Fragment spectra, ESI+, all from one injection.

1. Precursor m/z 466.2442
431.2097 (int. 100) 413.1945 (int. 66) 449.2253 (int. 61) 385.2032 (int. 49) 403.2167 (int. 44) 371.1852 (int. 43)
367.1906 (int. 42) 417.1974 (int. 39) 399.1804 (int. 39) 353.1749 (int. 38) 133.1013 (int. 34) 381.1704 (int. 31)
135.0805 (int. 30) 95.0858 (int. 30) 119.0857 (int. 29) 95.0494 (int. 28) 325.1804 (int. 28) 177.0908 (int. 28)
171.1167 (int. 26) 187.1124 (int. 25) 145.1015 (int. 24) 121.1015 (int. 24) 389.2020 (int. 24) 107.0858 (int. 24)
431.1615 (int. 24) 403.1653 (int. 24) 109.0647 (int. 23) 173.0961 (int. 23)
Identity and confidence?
C24H36NO8+; most likely C24H32O8 as [M+NH4]+. No structure assigned. Estimated probability 0.94. Retention 463 s.
Peaks:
  95.0494 = C6H7O+
  95.0858 = C7H11+
  107.0858 = C8H11+
  109.0647 = C7H9O+
  119.0857 = C9H11+
  121.1015 = C9H13+
  133.1013 = C10H13+
  135.0805 = C9H11O+
  145.1015 = C11H13+
  171.1167 = C13H15+
  173.0961 = C12H13O+
  177.0908 = C11H13O2+
  187.1124 = C13H15O+
  325.1804 = C21H25O3+
  353.1749 = C22H25O4+
  367.1906 = C23H27O4+ loss of CH9NO4
  371.1852 = C22H27O5+ loss of C2H9NO3
  381.1704 = C23H25O5+ loss of CH11NO3
  399.1804 = C23H27O6+ loss of CH9NO2

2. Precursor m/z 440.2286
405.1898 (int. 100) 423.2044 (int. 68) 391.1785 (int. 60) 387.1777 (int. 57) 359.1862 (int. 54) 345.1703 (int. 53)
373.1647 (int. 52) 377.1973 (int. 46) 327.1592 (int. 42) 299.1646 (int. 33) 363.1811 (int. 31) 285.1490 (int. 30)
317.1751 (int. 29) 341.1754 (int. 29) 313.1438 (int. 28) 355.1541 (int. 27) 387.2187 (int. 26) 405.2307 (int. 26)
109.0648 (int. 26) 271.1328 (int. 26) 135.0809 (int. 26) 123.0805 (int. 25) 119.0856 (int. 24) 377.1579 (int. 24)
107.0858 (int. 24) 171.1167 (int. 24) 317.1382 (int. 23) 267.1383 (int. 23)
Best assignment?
C22H34NO8+; most likely C22H30O8 as [M+NH4]+. No structure assigned. Estimated probability 0.96. Retention 464 s.
Peaks:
  107.0858 = C8H11+
  109.0648 = C7H9O+
  119.0856 = C9H11+
  123.0805 = C8H11O+
  135.0809 = C9H11O+
  171.1167 = C13H15+
  299.1646 = C19H23O3+
  313.1438 = C19H21O4+
  317.1751 = C19H25O4+
  327.1592 = C20H23O4+
  341.1754 = C21H25O4+ loss of CH9NO4
  345.1703 = C20H25O5+ loss of C2H9NO3
  355.1541 = C21H23O5+ loss of CH11NO3
  359.1862 = C21H27O5+ loss of CH7NO3
  363.1811 = C20H27O6+ loss of C2H7NO2
  373.1647 = C21H25O6+ loss of CH9NO2
  377.1973 = C21H29O6+ loss of CH5NO2

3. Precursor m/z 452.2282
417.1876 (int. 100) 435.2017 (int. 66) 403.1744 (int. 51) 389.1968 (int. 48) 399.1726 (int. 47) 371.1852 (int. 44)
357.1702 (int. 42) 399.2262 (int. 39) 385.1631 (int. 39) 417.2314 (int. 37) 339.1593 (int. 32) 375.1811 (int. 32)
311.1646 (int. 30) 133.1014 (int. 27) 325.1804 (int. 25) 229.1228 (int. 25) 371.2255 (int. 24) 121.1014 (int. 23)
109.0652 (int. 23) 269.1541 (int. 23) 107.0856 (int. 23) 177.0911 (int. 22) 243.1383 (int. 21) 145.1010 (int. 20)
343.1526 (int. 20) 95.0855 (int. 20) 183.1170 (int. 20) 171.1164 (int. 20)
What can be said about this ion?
Composition C23H34NO8+; not identified further. Estimated probability 1.00. Retention 468 s.
Peaks:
  95.0855 = C7H11+
  107.0856 = C8H11+
  109.0652 = C7H9O+
  121.1014 = C9H13+
  133.1014 = C10H13+
  145.1010 = C11H13+
  171.1164 = C13H15+
  177.0911 = C11H13O2+
  183.1170 = C14H15+
  229.1228 = C15H17O2+
  243.1383 = C16H19O2+
  269.1541 = C18H21O2+
  311.1646 = C20H23O3+
  325.1804 = C21H25O3+
  339.1593 = C21H23O4+
  357.1702 = C21H25O5+ loss of C2H9NO3
  371.1852 = C22H27O5+ loss of CH7NO3
  375.1811 = C21H27O6+ loss of C2H7NO2
  389.1968 = C22H29O6+ loss of CH5NO2
  399.2262 = C20H33NO7+•
  435.2017 = C23H31O8+ loss of NH3

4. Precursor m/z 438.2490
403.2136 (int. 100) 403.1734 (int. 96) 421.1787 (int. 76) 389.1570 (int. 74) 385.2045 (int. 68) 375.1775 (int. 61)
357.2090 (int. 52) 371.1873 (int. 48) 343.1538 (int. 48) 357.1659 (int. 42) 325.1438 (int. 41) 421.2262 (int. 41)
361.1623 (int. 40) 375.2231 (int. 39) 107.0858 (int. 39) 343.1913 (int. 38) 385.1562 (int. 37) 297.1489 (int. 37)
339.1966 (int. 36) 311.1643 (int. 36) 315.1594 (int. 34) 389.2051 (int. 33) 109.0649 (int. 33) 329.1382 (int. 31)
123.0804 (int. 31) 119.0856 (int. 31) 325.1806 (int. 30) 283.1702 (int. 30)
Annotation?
C23H36NO7+; most likely C23H32O7 as [M+NH4]+. No structure assigned. Retention 477 s.

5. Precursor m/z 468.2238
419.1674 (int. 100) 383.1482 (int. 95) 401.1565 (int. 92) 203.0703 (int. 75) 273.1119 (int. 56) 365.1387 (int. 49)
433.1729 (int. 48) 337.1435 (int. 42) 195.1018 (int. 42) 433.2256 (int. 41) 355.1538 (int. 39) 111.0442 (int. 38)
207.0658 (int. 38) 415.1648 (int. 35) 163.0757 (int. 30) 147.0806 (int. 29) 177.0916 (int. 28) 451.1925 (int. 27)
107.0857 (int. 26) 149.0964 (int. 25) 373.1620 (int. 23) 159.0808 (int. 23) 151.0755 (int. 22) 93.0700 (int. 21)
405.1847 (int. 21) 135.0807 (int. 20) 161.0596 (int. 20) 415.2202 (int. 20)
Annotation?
Composition C23H34NO9+; not identified further. Estimated probability 0.99. Retention 480 s.
Peaks:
  93.0700 = C7H9+
  107.0857 = C8H11+
  111.0442 = C6H7O2+
  135.0807 = C9H11O+
  147.0806 = C10H11O+
  149.0964 = C10H13O+
  151.0755 = C9H11O2+
  159.0808 = C11H11O+
  161.0596 = C10H9O2+
  163.0757 = C10H11O2+
  177.0916 = C11H13O2+
  195.1018 = C11H15O3+
  203.0703 = C12H11O3+
  207.0658 = C11H11O4+
  273.1119 = C16H17O4+
  337.1435 = C21H21O4+
  355.1538 = C21H23O5+
  365.1387 = C22H21O5+
  415.2202 = C20H33NO8+•

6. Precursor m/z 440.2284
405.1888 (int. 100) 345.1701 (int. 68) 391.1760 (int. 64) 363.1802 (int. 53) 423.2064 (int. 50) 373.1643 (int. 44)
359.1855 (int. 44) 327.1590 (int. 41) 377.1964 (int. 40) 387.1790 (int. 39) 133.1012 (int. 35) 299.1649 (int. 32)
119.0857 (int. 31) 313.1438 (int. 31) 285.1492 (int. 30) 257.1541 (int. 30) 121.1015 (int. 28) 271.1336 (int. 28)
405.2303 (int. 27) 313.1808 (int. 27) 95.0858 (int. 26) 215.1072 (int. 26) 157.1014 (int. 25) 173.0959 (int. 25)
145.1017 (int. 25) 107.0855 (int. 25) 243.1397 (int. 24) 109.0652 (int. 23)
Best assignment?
Composition C22H34NO8+; not identified further. Estimated probability 1.00. Retention 484 s.
Peaks:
  95.0858 = C7H11+
  107.0855 = C8H11+
  109.0652 = C7H9O+
  119.0857 = C9H11+
  121.1015 = C9H13+
  133.1012 = C10H13+
  145.1017 = C11H13+
  157.1014 = C12H13+
  173.0959 = C12H13O+
  215.1072 = C14H15O2+
  257.1541 = C17H21O2+
  299.1649 = C19H23O3+
  313.1438 = C19H21O4+
  313.1808 = C20H25O3+
  327.1590 = C20H23O4+
  345.1701 = C20H25O5+ loss of C2H9NO3
  359.1855 = C21H27O5+ loss of CH7NO3
  363.1802 = C20H27O6+ loss of C2H7NO2
  373.1643 = C21H25O6+ loss of CH9NO2
  377.1964 = C21H29O6+ loss of CH5NO2
  391.1760 = C21H27O7+ loss of CH7NO

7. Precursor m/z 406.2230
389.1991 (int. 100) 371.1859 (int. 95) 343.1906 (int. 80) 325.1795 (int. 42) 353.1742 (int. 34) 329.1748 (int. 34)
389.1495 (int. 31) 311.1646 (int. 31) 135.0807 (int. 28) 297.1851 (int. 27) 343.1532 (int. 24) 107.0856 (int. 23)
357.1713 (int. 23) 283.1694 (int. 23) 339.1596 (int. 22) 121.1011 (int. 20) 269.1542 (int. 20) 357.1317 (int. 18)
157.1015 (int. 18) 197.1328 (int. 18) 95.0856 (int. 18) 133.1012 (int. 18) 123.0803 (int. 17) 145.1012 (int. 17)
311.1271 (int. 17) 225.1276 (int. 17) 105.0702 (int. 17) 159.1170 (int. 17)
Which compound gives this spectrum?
C22H32NO6+; most likely C22H28O6 as [M+NH4]+. No structure assigned. Estimated probability 0.96. Retention 488 s.
Peaks:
  95.0856 = C7H11+
  105.0702 = C8H9+
  107.0856 = C8H11+
  121.1011 = C9H13+
  123.0803 = C8H11O+
  133.1012 = C10H13+
  135.0807 = C9H11O+
  145.1012 = C11H13+
  157.1015 = C12H13+
  159.1170 = C12H15+
  197.1328 = C15H17+
  225.1276 = C16H17O+
  269.1542 = C18H21O2+
  283.1694 = C19H23O2+
  297.1851 = C20H25O2+
  311.1646 = C20H23O3+ loss of C2H9NO3
  325.1795 = C21H25O3+ loss of CH7NO3
  329.1748 = C20H25O4+ loss of C2H7NO2
  339.1596 = C21H23O4+ loss of CH9NO2
  343.1906 = C21H27O4+ loss of CH5NO2
  353.1742 = C22H25O4+ loss of 2 H2O + NH3
  371.1859 = C22H27O5+ loss of H2O + NH3

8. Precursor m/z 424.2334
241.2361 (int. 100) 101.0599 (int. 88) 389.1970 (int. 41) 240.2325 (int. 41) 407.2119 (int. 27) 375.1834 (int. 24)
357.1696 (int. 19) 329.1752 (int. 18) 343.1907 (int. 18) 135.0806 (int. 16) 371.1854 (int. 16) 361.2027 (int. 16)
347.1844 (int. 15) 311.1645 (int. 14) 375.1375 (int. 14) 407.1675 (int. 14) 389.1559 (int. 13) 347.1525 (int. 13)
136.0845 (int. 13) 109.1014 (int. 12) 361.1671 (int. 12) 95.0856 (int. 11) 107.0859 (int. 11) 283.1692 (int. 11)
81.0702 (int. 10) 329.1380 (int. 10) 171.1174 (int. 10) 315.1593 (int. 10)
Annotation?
Composition C22H34NO7+; not identified further. Estimated probability 0.98. Retention 494 s.
Peaks:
  81.0702 = C6H9+
  95.0856 = C7H11+
  101.0599 = C5H9O2+
  107.0859 = C8H11+
  109.1014 = C8H13+
  135.0806 = C9H11O+
  171.1174 = C13H15+
  240.2325 = C15H30NO+
  283.1692 = C19H23O2+
  311.1645 = C20H23O3+
  315.1593 = C19H23O4+
  329.1380 = C19H21O5+ loss of C3H13NO2
  329.1752 = C20H25O4+ loss of C2H9NO3
  343.1907 = C21H27O4+ loss of CH7NO3
  357.1696 = C21H25O5+ loss of CH9NO2
  371.1854 = C22H27O5+ loss of 2 H2O + NH3
  389.1970 = C22H29O6+ loss of H2O + NH3

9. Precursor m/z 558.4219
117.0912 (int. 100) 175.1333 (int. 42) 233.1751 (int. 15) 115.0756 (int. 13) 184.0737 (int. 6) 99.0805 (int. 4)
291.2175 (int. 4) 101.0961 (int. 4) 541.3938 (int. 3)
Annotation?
Tentatively PPG (9), CC(O)COC(C)COC(C)COC(C)COC(C)COC(C)COC(C)COC(C)COC(C)CO (C27H56O10, [M+NH4]+). Likely class: Organooxygen compounds. Estimated probability 0.66. Retention 497 s.
Candidates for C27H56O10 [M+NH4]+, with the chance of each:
  PPG (9), CC(O)COC(C)COC(C)COC(C)COC(C)COC(C)COC(C)COC(C)COC(C)CO: 0.66
  something else: 0.34
Peaks:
  99.0805 = C6H11O+
  115.0756 = C6H11O2+
  117.0912 = C6H13O2+
  175.1333 = C9H19O3+
  233.1751 = C12H25O4+
  291.2175 = C15H31O5+

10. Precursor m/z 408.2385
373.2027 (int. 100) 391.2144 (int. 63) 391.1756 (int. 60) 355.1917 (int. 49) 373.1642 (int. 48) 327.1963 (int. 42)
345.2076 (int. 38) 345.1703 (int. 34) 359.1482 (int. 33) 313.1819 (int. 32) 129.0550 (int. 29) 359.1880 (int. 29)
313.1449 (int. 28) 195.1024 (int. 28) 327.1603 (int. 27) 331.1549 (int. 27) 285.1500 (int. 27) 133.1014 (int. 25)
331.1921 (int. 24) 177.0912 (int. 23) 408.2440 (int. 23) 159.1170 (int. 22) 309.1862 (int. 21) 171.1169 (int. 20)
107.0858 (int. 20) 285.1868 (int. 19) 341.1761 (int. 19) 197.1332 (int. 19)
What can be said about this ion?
C22H34NO6+; most likely C22H30O6 as [M+NH4]+. No structure assigned. Estimated probability 0.92. Retention 498 s.
Peaks:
  107.0858 = C8H11+
  129.0550 = C6H9O3+
  133.1014 = C10H13+
  159.1170 = C12H15+
  171.1169 = C13H15+
  177.0912 = C11H13O2+
  195.1024 = C11H15O3+
  197.1332 = C15H17+
  309.1862 = C21H25O2+ loss of CH9NO4
  327.1603 = C20H23O4+ loss of C2H11NO2
  327.1963 = C21H27O3+ loss of CH7NO3
  331.1549 = C19H23O5+ loss of C3H11NO
  341.1761 = C21H25O4+ loss of CH9NO2
  345.1703 = C20H25O5+ loss of C2H9NO
  355.1917 = C22H27O4+ loss of 2 H2O + NH3

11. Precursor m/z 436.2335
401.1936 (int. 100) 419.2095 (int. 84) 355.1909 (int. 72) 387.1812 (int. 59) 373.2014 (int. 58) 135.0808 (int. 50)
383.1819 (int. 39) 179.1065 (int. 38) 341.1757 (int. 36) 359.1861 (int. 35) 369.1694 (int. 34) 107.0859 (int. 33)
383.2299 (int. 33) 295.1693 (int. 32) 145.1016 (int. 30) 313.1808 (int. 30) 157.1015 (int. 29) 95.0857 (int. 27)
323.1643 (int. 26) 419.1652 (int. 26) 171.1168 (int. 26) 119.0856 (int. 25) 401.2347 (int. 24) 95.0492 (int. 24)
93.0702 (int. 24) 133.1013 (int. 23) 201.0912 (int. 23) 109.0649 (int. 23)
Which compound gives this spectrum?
Composition C23H34NO7+; not identified further. Estimated probability 0.99. Retention 498 s.
Peaks:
  93.0702 = C7H9+
  95.0492 = C6H7O+
  95.0857 = C7H11+
  107.0859 = C8H11+
  109.0649 = C7H9O+
  119.0856 = C9H11+
  133.1013 = C10H13+
  135.0808 = C9H11O+
  145.1016 = C11H13+
  157.1015 = C12H13+
  171.1168 = C13H15+
  179.1065 = C11H15O2+
  201.0912 = C13H13O2+
  295.1693 = C20H23O2+
  313.1808 = C20H25O3+
  323.1643 = C21H23O3+
  341.1757 = C21H25O4+ loss of C2H9NO3
  355.1909 = C22H27O4+ loss of CH7NO3
  359.1861 = C21H27O5+ loss of C2H7NO2
  369.1694 = C22H25O5+ loss of CH9NO2
  373.2014 = C22H29O5+ loss of CH5NO2
  383.2299 = C20H33NO6+•
  387.1812 = C22H27O6+ loss of CH7NO

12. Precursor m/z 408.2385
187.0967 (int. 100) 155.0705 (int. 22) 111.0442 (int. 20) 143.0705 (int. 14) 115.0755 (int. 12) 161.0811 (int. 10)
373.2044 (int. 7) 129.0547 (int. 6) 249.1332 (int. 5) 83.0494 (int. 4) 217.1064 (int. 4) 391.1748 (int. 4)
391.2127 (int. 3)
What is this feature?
C22H34NO6+; most likely C22H30O6 as [M+NH4]+. No structure assigned. Estimated probability 0.78. Retention 505 s.
Peaks:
  83.0494 = C5H7O+
  111.0442 = C6H7O2+
  115.0755 = C6H11O2+
  129.0547 = C6H9O3+
  143.0705 = C7H11O3+
  155.0705 = C8H11O3+
  161.0811 = C7H13O4+
  187.0967 = C9H15O4+
  217.1064 = C10H17O5+
  249.1332 = C11H21O6+

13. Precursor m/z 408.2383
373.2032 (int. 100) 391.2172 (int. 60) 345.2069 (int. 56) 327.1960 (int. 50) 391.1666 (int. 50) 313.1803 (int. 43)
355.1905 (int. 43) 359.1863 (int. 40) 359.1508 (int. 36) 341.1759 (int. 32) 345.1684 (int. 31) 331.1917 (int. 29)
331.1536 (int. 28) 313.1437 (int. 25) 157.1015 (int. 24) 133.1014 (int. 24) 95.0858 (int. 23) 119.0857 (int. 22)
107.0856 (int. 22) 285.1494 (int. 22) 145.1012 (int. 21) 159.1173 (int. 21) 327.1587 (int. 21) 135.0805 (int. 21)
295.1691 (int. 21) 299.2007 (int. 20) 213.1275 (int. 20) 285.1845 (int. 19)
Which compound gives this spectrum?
C22H34NO6+; most likely C22H30O6 as [M+NH4]+. No structure assigned. Estimated probability 0.92. Retention 532 s.
Peaks:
  95.0858 = C7H11+
  107.0856 = C8H11+
  119.0857 = C9H11+
  133.1014 = C10H13+
  135.0805 = C9H11O+
  145.1012 = C11H13+
  157.1015 = C12H13+
  159.1173 = C12H15+
  213.1275 = C15H17O+
  285.1845 = C19H25O2+
  295.1691 = C20H23O2+
  299.2007 = C20H27O2+
  313.1437 = C19H21O4+ loss of C3H13NO2
  313.1803 = C20H25O3+ loss of C2H9NO3
  327.1587 = C20H23O4+ loss of C2H11NO2
  327.1960 = C21H27O3+ loss of CH7NO3
  331.1536 = C19H23O5+ loss of C3H11NO
  331.1917 = C20H27O4+ loss of C2H7NO2
  341.1759 = C21H25O4+ loss of CH9NO2
  345.2069 = C21H29O4+ loss of CH5NO2
  355.1905 = C22H27O4+ loss of 2 H2O + NH3
  359.1863 = C21H27O5+ loss of CH7NO

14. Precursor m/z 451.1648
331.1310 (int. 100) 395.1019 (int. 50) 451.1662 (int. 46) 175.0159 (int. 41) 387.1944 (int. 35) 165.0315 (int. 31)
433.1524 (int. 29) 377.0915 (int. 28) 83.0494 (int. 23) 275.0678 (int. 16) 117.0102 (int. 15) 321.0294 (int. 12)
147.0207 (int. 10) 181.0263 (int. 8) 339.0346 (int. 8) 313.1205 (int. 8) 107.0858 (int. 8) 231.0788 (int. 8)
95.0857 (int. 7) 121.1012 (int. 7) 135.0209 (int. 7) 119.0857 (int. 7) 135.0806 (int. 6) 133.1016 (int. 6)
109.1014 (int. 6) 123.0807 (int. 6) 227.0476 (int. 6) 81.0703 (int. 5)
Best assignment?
Tentative composition C19H33O8P2+. Estimated probability 0.61. Retention 534 s.
Peaks:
  81.0703 = C6H9+
  83.0494 = C5H7O+
  95.0857 = C7H11+
  107.0858 = C8H11+
  109.1014 = C8H13+
  119.0857 = C9H11+
  121.1012 = C9H13+
  123.0807 = C8H11O+
  133.1016 = C10H13+
  135.0209 = C4H8O3P+
  135.0806 = C9H11O+
  147.0207 = C5H8O3P+
  165.0315 = C5H10O4P+
  175.0159 = C6H8O4P+
  181.0263 = C5H10O5P+
  227.0476 = C10H12O4P+
  231.0788 = C10H16O4P+
  313.1205 = C15H22O5P+
  321.0294 = C11H15O7P2+
  377.0915 = C15H23O7P2+ loss of C4H10O
  395.1019 = C15H25O8P2+ loss of C4H8
  451.1662 = C19H33O8P2+ precursor

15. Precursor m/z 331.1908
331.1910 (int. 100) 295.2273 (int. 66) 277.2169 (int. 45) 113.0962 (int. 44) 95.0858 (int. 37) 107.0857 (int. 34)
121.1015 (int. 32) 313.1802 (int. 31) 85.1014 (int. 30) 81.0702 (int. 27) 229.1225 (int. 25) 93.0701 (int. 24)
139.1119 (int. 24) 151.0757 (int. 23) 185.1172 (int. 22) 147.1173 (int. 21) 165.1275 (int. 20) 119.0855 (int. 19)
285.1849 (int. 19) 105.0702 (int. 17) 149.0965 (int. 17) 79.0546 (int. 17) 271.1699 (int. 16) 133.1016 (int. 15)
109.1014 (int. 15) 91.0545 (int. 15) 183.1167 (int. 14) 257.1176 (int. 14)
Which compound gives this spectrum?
Composition C20H27O4+; not identified further. Estimated probability 1.00. Retention 535 s.
Peaks:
  79.0546 = C6H7+
  81.0702 = C6H9+
  85.1014 = C6H13+
  91.0545 = C7H7+
  93.0701 = C7H9+
  95.0858 = C7H11+
  105.0702 = C8H9+
  107.0857 = C8H11+
  109.1014 = C8H13+
  113.0962 = C7H13O+
  119.0855 = C9H11+
  121.1015 = C9H13+
  133.1016 = C10H13+
  139.1119 = C9H15O+
  147.1173 = C11H15+
  149.0965 = C10H13O+
  151.0757 = C9H11O2+
  165.1275 = C11H17O+
  183.1167 = C14H15+
  185.1172 = C10H17O3+
  229.1225 = C15H17O2+
  257.1176 = C16H17O3+ loss of C4H10O
  271.1699 = C18H23O2+ loss of C2H4O2
  285.1849 = C19H25O2+ loss of CH2O2
  313.1802 = C20H25O3+ loss of H2O
  331.1910 = C20H27O4+ precursor

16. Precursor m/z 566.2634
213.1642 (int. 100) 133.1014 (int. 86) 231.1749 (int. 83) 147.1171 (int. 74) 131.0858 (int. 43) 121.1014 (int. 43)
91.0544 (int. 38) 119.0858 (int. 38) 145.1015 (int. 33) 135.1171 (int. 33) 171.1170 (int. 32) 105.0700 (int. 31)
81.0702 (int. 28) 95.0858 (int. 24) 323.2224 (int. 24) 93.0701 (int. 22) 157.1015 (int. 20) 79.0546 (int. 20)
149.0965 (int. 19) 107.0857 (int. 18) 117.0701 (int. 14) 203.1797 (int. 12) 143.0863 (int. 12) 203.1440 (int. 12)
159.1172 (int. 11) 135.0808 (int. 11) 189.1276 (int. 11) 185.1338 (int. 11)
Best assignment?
A weak lead: SQMG 16:4, C25H40O11S, [M+NH4]+. Estimated probability 0.56. Retention 539 s.
Peaks:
  79.0546 = C6H7+
  81.0702 = C6H9+
  91.0544 = C7H7+
  93.0701 = C7H9+
  95.0858 = C7H11+
  105.0700 = C8H9+
  107.0857 = C8H11+
  117.0701 = C9H9+
  119.0858 = C9H11+
  121.1014 = C9H13+
  131.0858 = C10H11+
  133.1014 = C10H13+
  135.0808 = C9H11O+
  135.1171 = C10H15+
  143.0863 = C11H11+
  145.1015 = C11H13+
  147.1171 = C11H15+
  149.0965 = C10H13O+
  157.1015 = C12H13+
  159.1172 = C12H15+
  171.1170 = C13H15+
  189.1276 = C13H17O+
  203.1440 = C14H19O+
  203.1797 = C15H23+
  213.1642 = C16H21+
  231.1749 = C16H23O+
  323.2224 = C19H31O4+

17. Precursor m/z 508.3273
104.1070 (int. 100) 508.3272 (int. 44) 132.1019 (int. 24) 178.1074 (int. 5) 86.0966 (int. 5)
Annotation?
Likely CCC=CCC=CCC=CCC=CCC=CCC(=O)OCC(O)COC(OCC[N+](C)(C)C)C(=O)[O-] or a close isomer (C28H45NO7, [M+H]+). Estimated probability 0.71. Retention 545 s.
Candidates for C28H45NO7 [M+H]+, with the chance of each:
  CCC=CCC=CCC=CCC=CCC=CCC(=O)OCC(O)COC(OCC[N+](C)(C)C)C(=O)[O-]: 0.71
  something else: 0.29
Peaks:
  86.0966 = C5H12N+
  104.1070 = C5H14NO+
  132.1019 = C6H14NO2+
  178.1074 = C7H16NO4+
  508.3272 = C28H46NO7+ precursor

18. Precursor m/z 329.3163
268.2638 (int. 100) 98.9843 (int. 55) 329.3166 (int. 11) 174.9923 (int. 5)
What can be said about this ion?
C19H41N2O2+; most likely C19H40N2O2 as [M+H]+. No structure assigned. Estimated probability 0.73. Retention 556 s.
Candidates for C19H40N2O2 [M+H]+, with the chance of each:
  N,N-dimethyl-3-(tetradecanoylamino)propan-1-amine oxide, CCCCCCCCCCCCCC(=O)NCCC[N+](C)(C)[O-]: 0.39
  something else: 0.61
Peaks:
  268.2638 = C17H34NO+ loss of C2H7NO
  329.3166 = C19H41N2O2+ precursor

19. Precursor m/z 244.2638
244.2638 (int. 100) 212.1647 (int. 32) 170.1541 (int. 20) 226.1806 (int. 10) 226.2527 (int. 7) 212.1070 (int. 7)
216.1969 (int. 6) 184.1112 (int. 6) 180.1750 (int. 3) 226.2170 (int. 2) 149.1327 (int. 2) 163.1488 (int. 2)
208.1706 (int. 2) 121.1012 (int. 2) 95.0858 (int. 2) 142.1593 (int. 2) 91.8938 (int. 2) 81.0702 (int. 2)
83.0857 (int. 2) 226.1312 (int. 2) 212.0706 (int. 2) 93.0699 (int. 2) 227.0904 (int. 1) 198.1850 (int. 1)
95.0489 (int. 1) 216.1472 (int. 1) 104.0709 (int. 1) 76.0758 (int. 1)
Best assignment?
Tentative composition C15H34NO+. Retention 561 s.

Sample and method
Source given for the study: Ocean Environmental Samples
Instrument: Q Exactive
This injection: method: Q Exactive
Study: 220420 EcoHABMBARI0421 EnvMetabOrbi
Tags: Ocean
MassIVE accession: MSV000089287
